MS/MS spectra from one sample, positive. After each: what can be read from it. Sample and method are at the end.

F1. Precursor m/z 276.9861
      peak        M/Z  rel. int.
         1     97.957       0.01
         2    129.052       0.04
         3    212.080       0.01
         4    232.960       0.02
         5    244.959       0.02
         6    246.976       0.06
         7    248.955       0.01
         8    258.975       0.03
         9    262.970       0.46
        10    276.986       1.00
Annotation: Likely inorganic or metal-containing ion. Observed at 1.5 min. CE 23.

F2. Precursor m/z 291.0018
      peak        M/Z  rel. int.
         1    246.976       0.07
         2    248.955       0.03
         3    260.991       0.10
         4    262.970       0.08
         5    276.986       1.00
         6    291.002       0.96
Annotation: Likely inorganic or metal-containing ion. Observed at 1.5 min. CE 23.

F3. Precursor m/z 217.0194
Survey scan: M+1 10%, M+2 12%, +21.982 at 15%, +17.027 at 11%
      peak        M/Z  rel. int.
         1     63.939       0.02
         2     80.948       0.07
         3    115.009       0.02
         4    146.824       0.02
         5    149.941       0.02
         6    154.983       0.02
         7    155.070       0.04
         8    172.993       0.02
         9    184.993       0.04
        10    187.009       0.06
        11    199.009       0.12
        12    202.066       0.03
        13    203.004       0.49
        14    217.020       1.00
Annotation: Neutral losses: H2O to 199.009, CH2O to 187.009. Formula candidates: C7H10N2O2PS+ (score 0.18, explains 59%). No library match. Observed at 1.5 min. CE 23.

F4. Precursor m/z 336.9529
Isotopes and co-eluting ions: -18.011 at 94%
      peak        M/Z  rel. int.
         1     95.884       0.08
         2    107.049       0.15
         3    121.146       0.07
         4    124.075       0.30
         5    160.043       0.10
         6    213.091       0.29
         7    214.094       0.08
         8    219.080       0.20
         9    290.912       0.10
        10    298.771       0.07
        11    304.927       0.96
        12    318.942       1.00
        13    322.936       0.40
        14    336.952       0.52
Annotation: Likely inorganic or metal-containing ion. Observed at 1.5 min. CE 23.

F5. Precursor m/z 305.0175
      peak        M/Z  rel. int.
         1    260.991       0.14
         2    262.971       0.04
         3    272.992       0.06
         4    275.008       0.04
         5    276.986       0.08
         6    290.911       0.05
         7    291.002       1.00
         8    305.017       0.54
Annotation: Likely metal adduct ion. Observed at 1.5 min. CE 23.

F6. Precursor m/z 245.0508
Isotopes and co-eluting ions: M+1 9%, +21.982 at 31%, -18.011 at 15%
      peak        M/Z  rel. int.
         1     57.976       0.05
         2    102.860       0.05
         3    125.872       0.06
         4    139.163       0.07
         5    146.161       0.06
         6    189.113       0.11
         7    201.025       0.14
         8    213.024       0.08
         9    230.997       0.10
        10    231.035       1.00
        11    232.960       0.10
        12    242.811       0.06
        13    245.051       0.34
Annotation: Formula candidates: C10H14ClN2OS+ (score 0.19, explains 41%). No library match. Observed at 1.6 min. CE 23.

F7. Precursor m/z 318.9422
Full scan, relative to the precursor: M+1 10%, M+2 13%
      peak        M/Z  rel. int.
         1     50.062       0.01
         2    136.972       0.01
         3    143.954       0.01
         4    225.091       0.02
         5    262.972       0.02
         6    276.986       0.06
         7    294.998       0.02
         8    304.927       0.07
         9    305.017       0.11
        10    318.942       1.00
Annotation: Likely inorganic or metal-containing ion. A better scan would help confirm this. Observed at 1.6 min. CE 23.

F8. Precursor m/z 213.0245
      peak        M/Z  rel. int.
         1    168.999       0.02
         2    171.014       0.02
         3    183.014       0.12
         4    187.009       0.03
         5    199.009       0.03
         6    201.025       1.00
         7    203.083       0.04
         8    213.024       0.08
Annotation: Neutral losses: CH2O to 183.014. Formula candidates: C6H13O4S2+ (score 0.60, explains 82%); C9H10ClN2S+ (score 0.35, explains 56%). The first would be C6H12O4S2 as [M+H]+. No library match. Observed at 1.6 min. CE 23.

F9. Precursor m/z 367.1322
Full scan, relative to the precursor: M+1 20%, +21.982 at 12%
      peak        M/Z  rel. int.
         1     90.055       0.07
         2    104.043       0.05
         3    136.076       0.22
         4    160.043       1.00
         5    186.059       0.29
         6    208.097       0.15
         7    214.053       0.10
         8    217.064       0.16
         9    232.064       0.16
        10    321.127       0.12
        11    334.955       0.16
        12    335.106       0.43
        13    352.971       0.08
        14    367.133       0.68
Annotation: Likely COC(=O)C(NC(=O)Cc1ccccc1)C1NC(C(=O)O)C(C)(C)S1 (C17H22N2O5S, [M+H]+). Observed at 1.6 min. CE 23.
Fragment ions: 367.133 = C17H23N2O5S+ precursor; 335.106 = C16H19N2O4S+ (loss of CH4O); 321.127 = C16H21N2O3S+ (loss of CH2O2); 232.064 = C9H14NO4S+ from *C(C(=O)OC)C1NC(C(=O)O)C(C)(C)S1; 217.064 = C8H13N2O3S+; 214.053 = C9H12NO3S+; 208.097 = C11H14NO3+ from *C(NC(=O)Cc1ccccc1)C(=O)OC; 186.059 = C8H12NO2S+; 160.043 = C6H10NO2S+ from *C1NC(C(=O)O)C(C)(C)S1; 136.076 = C8H10NO+ from *NC(=O)Cc1ccccc1; 90.055 = C3H8NO2+
Structure candidates for C17H22N2O5S [M+H]+, most likely first: COC(=O)C(NC(=O)Cc1ccccc1)C1NC(C(=O)O)C(C)(C)S1 (0.73); none of these (0.27)

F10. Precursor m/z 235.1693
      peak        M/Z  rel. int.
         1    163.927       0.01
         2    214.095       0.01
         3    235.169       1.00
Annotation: Tentative composition C15H23O2+. A better scan would help confirm this. Observed at 1.6 min. CE 23.

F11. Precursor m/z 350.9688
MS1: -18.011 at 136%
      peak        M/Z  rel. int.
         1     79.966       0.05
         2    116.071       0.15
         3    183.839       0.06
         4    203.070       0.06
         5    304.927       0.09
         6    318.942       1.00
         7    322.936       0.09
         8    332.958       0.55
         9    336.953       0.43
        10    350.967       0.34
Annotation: Likely inorganic or metal-containing ion. Observed at 1.6 min. CE 23.

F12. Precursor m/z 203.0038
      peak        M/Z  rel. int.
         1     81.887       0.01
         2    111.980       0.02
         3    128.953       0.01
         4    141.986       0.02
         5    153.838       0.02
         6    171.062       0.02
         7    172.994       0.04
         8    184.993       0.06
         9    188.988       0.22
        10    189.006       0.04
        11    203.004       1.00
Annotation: Neutral losses: H2O to 184.993, CH2O to 172.994. Formula candidates: C7H8ClN2OS+ (score 0.75, explains 49%); C6H8N2O2PS+ (score 0.12, explains 49%). The first would be C7H7ClN2OS as [M+H]+. Assuming C7H8ClN2OS+: fragments: 188.988 C6H6ClN2OS+, 184.993 C7H6ClN2S+, 172.994 C6H6ClN2S+. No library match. Observed at 1.6 min. CE 23.

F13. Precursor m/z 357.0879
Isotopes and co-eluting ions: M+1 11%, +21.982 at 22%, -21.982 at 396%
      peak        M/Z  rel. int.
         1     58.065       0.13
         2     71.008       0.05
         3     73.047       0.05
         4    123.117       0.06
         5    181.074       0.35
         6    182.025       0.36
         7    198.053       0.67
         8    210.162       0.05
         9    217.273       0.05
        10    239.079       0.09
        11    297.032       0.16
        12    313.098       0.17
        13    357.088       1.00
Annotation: [M+Na]+ of C16H18N2O4S; a weak lead is Penicillin G, CC1(C)SC2C(NC(=O)Cc3ccccc3)C(=O)N2C1C(=O)O or something close to it. Observed at 1.6 min. CE 23.
Fragment ions: 357.088 = C16H18N2NaO4S+ precursor; 313.098 = C15H18N2NaO2S+ (loss of CO2); 239.079 = C12H12N2NaO2+; 198.053 = C10H9NNaO2+; 181.074 = C10H10N2Na+; 123.117 = C9H15+; 58.065 = C3H8N+
Structure candidates for C16H18N2O4S [M+Na]+, most likely first: Penicillin G, CC1(C)SC2C(NC(=O)Cc3ccccc3)C(=O)N2C1C(=O)O (0.45); benzylpenillic acid, CC1(C)SC2C(C(=O)O)N=C(Cc3ccccc3)N2C1C(=O)O (0.08); CC1(C)SC(C2N=C(Cc3ccccc3)OC2=O)NC1C(=O)O (0.06); COC1(N=Cc2ccccc2)C(=O)N2C(C(=O)O)C(C)(C)SC21 (0.05); CC(C)(S)C1C(=O)OC2C(NC(=O)Cc3ccccc3)C(=O)N21 (0.03); none of these (0.33)

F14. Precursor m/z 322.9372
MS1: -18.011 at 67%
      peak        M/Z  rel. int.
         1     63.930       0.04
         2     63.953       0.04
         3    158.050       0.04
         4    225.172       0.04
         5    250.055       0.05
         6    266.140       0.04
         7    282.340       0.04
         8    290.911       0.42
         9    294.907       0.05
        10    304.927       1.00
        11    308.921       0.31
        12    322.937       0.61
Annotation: Likely inorganic or metal-containing ion. Observed at 1.6 min. CE 23.

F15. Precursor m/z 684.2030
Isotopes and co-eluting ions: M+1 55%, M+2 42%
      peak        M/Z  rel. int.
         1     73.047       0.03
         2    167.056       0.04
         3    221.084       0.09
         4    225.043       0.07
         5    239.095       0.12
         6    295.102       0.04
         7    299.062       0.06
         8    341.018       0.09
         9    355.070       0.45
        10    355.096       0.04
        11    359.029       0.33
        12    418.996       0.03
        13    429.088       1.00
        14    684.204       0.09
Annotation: Likely siloxane background ion. Observed at 1.6 min. CE 23.

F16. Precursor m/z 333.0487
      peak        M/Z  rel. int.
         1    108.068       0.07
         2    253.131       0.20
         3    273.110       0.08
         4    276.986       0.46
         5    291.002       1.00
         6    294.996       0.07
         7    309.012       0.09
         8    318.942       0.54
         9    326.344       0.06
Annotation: Neutral losses: C3H6 to 291.002, C4H8 to 276.986. No formula scored well. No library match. The spectrum may be mixed. Observed at 1.6 min. CE 23.

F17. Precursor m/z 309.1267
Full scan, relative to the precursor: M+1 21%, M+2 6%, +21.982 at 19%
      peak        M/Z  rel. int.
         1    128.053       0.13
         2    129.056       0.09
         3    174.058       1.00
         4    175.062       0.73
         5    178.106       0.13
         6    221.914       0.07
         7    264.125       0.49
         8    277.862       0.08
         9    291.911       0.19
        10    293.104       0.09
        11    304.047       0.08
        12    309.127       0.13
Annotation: Likely benzylpenilloic acid, CC1(C)SC(CNC(=O)Cc2ccccc2)NC1C(=O)O (C15H20N2O3S, [M+H]+). A better scan would help confirm this. Observed at 1.7 min. CE 23.
Fragment ions: 309.127 = C15H21N2O3S+ precursor; 175.062 = C10H9NO2+•; 174.058 = C7H12NO2S+ from *CC1NC(C(=O)O)C(C)(C)S1; 128.053 = C6H10NS+
Structure candidates for C15H20N2O3S [M+H]+, most likely first: benzylpenilloic acid, CC1(C)SC(CNC(=O)Cc2ccccc2)NC1C(=O)O (0.72); none of these (0.28)

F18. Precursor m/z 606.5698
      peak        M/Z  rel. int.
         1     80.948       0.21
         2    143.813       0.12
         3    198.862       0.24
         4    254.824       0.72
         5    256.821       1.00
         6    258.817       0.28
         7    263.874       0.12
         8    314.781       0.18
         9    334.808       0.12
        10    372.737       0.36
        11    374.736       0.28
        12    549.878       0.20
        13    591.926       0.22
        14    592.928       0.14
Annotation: Likely inorganic or metal-containing ion. Observed at 1.7 min. CE 23.

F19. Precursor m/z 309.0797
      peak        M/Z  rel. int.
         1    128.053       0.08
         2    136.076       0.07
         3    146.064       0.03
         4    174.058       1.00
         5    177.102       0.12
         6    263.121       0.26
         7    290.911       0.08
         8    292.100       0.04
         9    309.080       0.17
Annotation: Formula candidates: C14H15FN2O3P+ (score 0.14, explains 51%). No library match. The spectrum may be mixed. Observed at 1.7 min. CE 23.

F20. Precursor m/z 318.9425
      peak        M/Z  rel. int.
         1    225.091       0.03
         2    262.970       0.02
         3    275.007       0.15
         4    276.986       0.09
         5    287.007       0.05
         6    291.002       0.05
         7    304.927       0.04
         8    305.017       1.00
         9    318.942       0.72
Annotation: Likely inorganic or metal-containing ion. A better scan would help confirm this. The spectrum may be mixed. Observed at 1.7 min. CE 23.

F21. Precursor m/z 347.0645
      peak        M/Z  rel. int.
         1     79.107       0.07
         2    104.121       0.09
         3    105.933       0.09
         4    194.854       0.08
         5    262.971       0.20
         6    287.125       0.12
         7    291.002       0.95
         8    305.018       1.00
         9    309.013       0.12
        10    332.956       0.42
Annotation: Neutral losses: C3H6 to 305.018, C4H8 to 291.002. No formula scored well. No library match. Observed at 1.7 min. CE 23.

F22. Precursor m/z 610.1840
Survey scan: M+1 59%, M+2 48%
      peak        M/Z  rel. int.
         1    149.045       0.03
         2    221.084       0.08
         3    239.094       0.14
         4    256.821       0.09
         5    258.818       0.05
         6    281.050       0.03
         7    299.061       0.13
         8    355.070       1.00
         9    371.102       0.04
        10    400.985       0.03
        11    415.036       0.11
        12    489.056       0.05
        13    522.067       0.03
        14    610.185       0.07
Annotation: Likely siloxane background ion. Observed at 1.8 min. CE 23.

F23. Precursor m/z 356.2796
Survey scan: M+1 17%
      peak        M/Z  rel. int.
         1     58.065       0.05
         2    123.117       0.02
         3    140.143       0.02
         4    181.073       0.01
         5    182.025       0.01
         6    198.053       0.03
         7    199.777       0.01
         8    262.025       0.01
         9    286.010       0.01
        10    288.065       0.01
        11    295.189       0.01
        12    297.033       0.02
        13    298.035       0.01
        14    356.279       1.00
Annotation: Likely formula C20H37NO4 ([M+H]+, ion C20H38NO4+). Observed at 1.8 min. CE 23.

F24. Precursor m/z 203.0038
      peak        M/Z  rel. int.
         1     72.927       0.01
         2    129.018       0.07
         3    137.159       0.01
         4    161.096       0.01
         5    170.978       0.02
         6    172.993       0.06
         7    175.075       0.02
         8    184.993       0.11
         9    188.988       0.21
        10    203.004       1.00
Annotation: Neutral losses: H2O to 184.993, CH2O to 172.993. No formula scored well. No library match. Observed at 1.8 min. CE 23.

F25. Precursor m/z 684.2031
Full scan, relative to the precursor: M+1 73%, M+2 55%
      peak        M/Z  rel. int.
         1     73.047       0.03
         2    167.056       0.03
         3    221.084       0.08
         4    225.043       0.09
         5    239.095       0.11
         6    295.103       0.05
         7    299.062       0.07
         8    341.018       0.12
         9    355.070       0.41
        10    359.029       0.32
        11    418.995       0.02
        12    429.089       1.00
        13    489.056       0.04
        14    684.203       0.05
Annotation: Likely siloxane background ion. Observed at 1.8 min. CE 23.

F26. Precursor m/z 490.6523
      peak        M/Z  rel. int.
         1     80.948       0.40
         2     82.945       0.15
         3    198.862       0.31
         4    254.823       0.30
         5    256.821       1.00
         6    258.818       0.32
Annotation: Likely inorganic or metal-containing ion. Observed at 1.8 min. CE 23.

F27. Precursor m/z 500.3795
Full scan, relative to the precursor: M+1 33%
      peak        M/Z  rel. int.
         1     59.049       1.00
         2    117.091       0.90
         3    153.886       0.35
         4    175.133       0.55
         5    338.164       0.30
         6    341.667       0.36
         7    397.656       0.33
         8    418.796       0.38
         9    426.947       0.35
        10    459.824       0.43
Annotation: Tentative composition C24H54NO9+. A better scan would help confirm this. Observed at 1.8 min. CE 23.

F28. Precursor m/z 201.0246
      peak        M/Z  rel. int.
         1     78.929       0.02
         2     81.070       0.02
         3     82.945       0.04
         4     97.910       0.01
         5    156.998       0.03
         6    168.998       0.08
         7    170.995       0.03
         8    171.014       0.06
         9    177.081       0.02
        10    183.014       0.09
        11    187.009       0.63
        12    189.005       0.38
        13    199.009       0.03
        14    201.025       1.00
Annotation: Neutral losses: H2O to 183.014, CH4O to 168.998. No formula scored well. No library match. Observed at 1.8 min. CE 23.

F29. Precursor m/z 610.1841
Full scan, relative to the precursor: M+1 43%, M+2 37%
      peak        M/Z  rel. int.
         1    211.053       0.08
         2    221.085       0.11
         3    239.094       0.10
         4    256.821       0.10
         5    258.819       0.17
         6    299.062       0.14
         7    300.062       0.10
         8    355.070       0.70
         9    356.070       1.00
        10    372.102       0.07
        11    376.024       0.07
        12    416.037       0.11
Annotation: Likely siloxane background ion. Observed at 1.8 min. CE 23.

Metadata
Source: Homo sapiens
Instrument: Thermo Orbitrap Exploris 240
Strain: HFF-hTERT fibroblasts
Material: cultured fibroblast cells
Time: 72 hours post infection
Treatment: HCMV infection (TB40/E-GFP)
This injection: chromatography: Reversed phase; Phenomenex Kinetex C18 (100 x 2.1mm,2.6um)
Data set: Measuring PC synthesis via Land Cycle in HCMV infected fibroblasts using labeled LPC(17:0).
